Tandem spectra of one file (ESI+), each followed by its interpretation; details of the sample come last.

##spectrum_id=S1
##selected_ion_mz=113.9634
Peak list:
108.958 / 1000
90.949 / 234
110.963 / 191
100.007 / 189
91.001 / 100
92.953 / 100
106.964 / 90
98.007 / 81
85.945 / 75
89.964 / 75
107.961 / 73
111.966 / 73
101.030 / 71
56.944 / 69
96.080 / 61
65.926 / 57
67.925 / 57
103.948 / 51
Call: Likely inorganic or metal-containing ion. Estimated probability 0.80. tR 17.7 min.

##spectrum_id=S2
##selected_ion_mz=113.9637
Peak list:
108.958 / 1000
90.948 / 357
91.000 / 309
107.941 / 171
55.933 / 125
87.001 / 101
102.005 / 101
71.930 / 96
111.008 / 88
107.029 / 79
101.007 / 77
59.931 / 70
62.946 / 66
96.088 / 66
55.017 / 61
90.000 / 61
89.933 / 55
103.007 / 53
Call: Likely inorganic or metal-containing ion. Estimated probability 0.80. tR 17.7 min.

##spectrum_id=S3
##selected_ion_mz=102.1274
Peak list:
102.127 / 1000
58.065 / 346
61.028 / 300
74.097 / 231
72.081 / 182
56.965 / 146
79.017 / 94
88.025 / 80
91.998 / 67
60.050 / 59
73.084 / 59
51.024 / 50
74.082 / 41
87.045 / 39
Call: Ion formula C6H16N+; adduct and structure open. This scan alone may not settle the call. tR 17.7 min.

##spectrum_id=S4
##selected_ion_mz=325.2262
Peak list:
233.165 / 1000 <C14H21N2O+ (C7H8 lost)>
91.054 / 906 <C7H7+ benzyl/tropylium>
325.227 / 526 <precursor>
86.096 / 403 <C5H12N+>
234.169 / 119
84.082 / 47 <C5H10N+>
Call: [M]+ of C21H29N2O, probably Denatonium, CC[N+](CC)(CC(=O)Nc1c(C)cccc1C)Cc1ccccc1. Likely class: Carboxylic acids and derivatives. Estimated probability 0.87. tR 17.7 min.
Candidates for C21H29N2O [M]+, with the chance of each: Denatonium, CC[N+](CC)(CC(=O)Nc1c(C)cccc1C)Cc1ccccc1, p=87%; not listed, p=13%

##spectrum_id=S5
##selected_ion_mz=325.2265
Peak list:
91.054 / 1000 <C7H7+ benzyl/tropylium>
233.165 / 918 <C14H21N2O+ (C7H8 lost)>
325.227 / 669 <precursor>
86.097 / 492 <C5H12N+>
234.169 / 97
84.082 / 67
148.112 / 56 <C10H14N+>
Call: [M]+ of C21H29N2O, probably Denatonium, CC[N+](CC)(CC(=O)Nc1c(C)cccc1C)Cc1ccccc1. Likely class: Carboxylic acids and derivatives. Estimated probability 0.87. tR 17.7 min.
Candidates for C21H29N2O [M]+, with the chance of each: Denatonium, CC[N+](CC)(CC(=O)Nc1c(C)cccc1C)Cc1ccccc1, p=87%; not listed, p=13%

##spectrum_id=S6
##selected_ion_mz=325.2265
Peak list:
91.054 / 1000 <C7H7+ benzyl/tropylium>
233.165 / 739 <C14H21N2O+ (C7H8 lost)>
86.097 / 420 <C5H12N+>
325.227 / 404 <precursor>
234.169 / 110
Call: [M]+ of C21H29N2O, probably Denatonium, CC[N+](CC)(CC(=O)Nc1c(C)cccc1C)Cc1ccccc1. Likely class: Carboxylic acids and derivatives. Estimated probability 0.87. tR 17.7 min.
Candidates for C21H29N2O [M]+, with the chance of each: Denatonium, CC[N+](CC)(CC(=O)Nc1c(C)cccc1C)Cc1ccccc1, p=87%; not listed, p=13%

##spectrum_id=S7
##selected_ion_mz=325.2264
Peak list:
91.054 / 1000 <C7H7+ benzyl/tropylium>
233.165 / 903 <C14H21N2O+ (C7H8 lost)>
325.227 / 720 <precursor>
86.096 / 368 <C5H12N+>
234.169 / 158
84.081 / 67 <C5H10N+>
Call: [M]+ of C21H29N2O, probably Denatonium, CC[N+](CC)(CC(=O)Nc1c(C)cccc1C)Cc1ccccc1. Likely class: Carboxylic acids and derivatives. Estimated probability 0.86. tR 17.8 min.
Candidates for C21H29N2O [M]+, with the chance of each: Denatonium, CC[N+](CC)(CC(=O)Nc1c(C)cccc1C)Cc1ccccc1, p=86%; not listed, p=14%

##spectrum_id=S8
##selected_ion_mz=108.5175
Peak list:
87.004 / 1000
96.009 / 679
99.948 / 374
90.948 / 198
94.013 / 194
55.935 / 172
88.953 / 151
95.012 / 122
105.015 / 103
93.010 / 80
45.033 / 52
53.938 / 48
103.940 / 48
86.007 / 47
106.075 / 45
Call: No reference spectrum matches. No formula scored well. tR 17.8 min.

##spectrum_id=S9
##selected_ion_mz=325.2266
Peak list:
91.054 / 1000 <C7H7+ benzyl/tropylium>
233.165 / 609 <C14H21N2O+ (C7H8 lost)>
325.227 / 565 <precursor>
86.097 / 341 <C5H12N+>
234.171 / 104
Call: [M]+ of C21H29N2O, probably Denatonium, CC[N+](CC)(CC(=O)Nc1c(C)cccc1C)Cc1ccccc1. Likely class: Carboxylic acids and derivatives. Estimated probability 0.85. tR 17.8 min.
Candidates for C21H29N2O [M]+, with the chance of each: Denatonium, CC[N+](CC)(CC(=O)Nc1c(C)cccc1C)Cc1ccccc1, p=85%; not listed, p=15%

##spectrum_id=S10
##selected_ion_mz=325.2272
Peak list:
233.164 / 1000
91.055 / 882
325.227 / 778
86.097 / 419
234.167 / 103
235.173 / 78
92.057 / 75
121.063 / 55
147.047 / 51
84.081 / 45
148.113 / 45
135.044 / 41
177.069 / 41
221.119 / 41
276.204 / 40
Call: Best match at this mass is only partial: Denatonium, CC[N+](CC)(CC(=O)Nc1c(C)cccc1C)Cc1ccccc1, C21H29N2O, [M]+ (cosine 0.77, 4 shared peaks). Tentative formulas, best first: C21H29N2O+ 0.37. By mass alone: 91.055 C7H7+, 86.097 C5H12N+. Possible markers: 91.055 (benzyl or tropylium), 86.097 (leucine or isoleucine immonium). tR 17.8 min.

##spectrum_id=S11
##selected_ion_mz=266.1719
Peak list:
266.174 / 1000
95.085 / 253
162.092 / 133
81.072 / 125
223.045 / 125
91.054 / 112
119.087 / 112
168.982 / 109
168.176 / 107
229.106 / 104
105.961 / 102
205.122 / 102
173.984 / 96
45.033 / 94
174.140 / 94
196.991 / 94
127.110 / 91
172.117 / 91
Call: Tentative composition C13H25NNaO3+. Another ion of the same compound would help confirm this. tR 17.9 min.

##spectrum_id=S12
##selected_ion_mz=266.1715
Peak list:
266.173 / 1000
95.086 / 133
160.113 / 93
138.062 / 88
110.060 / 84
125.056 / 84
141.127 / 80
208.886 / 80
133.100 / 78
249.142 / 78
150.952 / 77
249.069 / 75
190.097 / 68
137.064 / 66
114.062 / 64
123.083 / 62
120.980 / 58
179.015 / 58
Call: Tentative composition C13H25NNaO3+. Another ion of the same compound would help confirm this. tR 17.9 min.

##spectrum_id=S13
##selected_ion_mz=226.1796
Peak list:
180.175 / 1000 <C12H22N+ (CH2O2 lost)>
121.102 / 649
163.147 / 640 <C12H19+ (CH5NO2 lost)>
100.075 / 466 <C5H10NO+>
95.086 / 445 <C7H11+>
81.070 / 395 <C6H9+>
55.055 / 351 <C4H7+>
93.069 / 319 <C7H9+>
181.160 / 310 <C12H21O+ (CH3NO lost)>
97.102 / 304 <C7H13+>
91.055 / 301 <C7H7+>
164.152 / 286
107.084 / 280
69.069 / 262 <C5H9+>
83.086 / 242 <C6H11+>
128.108 / 218 <C7H14NO+ (C6H10O lost)>
109.101 / 215 <C8H13+>
198.186 / 195
Call: Ion C13H24NO2+, likely [M+H]+ of C13H23NO2; structure open. Estimated probability 0.83. tR 17.9 min.

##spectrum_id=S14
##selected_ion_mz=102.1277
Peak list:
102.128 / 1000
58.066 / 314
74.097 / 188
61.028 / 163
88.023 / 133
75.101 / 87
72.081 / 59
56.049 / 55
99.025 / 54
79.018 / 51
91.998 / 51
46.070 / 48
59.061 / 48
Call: Ion formula C6H16N+; adduct and structure open. This scan alone may not settle the call. tR 17.9 min.

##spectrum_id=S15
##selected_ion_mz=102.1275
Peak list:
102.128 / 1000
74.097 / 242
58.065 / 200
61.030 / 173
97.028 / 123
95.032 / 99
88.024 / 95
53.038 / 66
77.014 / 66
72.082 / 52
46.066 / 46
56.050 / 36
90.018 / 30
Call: Tentatively Triethylamine, CCN(CC)CC (C6H15N, [M+H]+). tR 18.0 min.

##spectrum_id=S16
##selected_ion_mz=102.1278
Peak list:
102.127 / 1000 <precursor>
58.064 / 381 <C3H8N+ (C3H8 lost)>
61.029 / 203
74.096 / 127 <C4H12N+ (C2H4 lost)>
98.008 / 56
88.023 / 54
95.031 / 49
45.032 / 36
100.032 / 31
Call: Tentatively Triethylamine, CCN(CC)CC (C6H15N, [M+H]+). Likely class: Organonitrogen compounds. This scan alone may not settle the call. Estimated probability 0.66. tR 18.0 min.
Candidates for C6H15N [M+H]+, with the chance of each: Triethylamine, CCN(CC)CC, p=66%; not listed, p=34%

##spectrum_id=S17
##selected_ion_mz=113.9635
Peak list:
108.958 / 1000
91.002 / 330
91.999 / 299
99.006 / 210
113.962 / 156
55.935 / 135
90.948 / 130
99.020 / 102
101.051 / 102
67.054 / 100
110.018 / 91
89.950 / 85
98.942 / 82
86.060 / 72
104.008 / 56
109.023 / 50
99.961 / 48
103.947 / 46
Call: Likely inorganic or metal-containing ion. Estimated probability 0.80. tR 18.0 min.

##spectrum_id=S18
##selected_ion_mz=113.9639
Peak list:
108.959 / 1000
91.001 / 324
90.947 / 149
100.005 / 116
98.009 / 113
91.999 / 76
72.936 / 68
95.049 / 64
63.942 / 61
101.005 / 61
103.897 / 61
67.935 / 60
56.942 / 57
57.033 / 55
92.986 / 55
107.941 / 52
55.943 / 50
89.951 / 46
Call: Likely inorganic or metal-containing ion. Estimated probability 0.80. tR 18.0 min.

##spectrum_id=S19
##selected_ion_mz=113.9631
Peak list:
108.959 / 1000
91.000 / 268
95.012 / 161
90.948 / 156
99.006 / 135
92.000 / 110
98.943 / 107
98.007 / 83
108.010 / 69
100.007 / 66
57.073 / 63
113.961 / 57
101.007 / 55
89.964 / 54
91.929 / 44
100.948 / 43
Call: Likely inorganic or metal-containing ion. Estimated probability 0.80. tR 18.0 min.

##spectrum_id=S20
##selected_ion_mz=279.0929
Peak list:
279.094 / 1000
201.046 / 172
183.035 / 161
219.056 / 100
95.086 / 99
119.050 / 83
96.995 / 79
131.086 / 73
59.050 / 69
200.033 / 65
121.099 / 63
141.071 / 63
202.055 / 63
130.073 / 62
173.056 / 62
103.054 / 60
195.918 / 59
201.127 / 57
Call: Tentatively Triphenylphosphine oxide, O=P(c1ccccc1)(c1ccccc1)c1ccccc1 (C18H15OP, [M+H]+). tR 18.0 min.

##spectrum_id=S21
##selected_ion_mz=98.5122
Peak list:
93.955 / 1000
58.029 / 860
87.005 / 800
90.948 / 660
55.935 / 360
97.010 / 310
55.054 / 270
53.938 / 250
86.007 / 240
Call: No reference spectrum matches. No formula scored well. tR 18.1 min.

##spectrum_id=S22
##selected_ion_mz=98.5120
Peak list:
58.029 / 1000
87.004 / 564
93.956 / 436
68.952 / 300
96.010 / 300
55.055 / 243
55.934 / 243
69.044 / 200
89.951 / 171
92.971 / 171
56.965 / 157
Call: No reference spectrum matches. No formula scored well. tR 18.1 min.

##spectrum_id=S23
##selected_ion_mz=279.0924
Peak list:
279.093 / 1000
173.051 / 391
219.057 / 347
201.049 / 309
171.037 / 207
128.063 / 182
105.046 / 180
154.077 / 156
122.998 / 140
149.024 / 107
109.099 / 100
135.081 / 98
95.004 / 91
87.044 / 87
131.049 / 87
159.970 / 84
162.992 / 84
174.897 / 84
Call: Tentatively Triphenylphosphine oxide, O=P(c1ccccc1)(c1ccccc1)c1ccccc1 (C18H15OP, [M+H]+). tR 18.2 min.

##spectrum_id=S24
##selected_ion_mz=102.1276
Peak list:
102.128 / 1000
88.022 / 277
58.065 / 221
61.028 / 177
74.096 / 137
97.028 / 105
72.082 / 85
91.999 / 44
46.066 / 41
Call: Ion formula C6H16N+; adduct and structure open. tR 18.2 min.

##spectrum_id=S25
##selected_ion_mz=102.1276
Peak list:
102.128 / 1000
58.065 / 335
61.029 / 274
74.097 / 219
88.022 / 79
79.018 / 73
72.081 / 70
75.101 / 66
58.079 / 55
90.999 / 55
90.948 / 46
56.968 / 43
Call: Ion formula C6H16N+; adduct and structure open. This scan alone may not settle the call. tR 18.2 min.

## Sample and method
Sample origin: Stereospermum acuminatissimum
Study design: Dereplication of iridoid-type compounds in an extract of Stereospermum acuminatissimum using GNPS molecular networking.
Study: extraction of irridoids from stereospermum genus.
